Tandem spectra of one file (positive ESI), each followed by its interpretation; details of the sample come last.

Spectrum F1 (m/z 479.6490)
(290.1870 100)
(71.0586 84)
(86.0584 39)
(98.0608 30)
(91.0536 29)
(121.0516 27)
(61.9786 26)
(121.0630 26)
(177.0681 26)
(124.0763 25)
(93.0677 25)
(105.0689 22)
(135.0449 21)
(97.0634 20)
Small ions: 124.0763 C7H10NO+. Observed at 3.0 min.

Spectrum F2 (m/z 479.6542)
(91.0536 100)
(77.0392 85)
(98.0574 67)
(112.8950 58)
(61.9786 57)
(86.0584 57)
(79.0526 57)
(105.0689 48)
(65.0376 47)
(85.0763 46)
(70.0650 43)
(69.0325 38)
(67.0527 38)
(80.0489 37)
Small ions: 85.0763 C4H9N2+, 70.0650 C4H8N+. Commonly read as 70.0650 (proline immonium), though other structures fit. Observed at 3.0 min.

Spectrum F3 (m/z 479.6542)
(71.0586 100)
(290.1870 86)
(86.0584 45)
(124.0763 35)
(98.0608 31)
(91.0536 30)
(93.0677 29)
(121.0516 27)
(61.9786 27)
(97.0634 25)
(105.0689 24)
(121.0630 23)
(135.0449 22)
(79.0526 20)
Small ions: 124.0763 C7H10NO+. Observed at 3.0 min.

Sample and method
Organism listed for the study: Water
Sample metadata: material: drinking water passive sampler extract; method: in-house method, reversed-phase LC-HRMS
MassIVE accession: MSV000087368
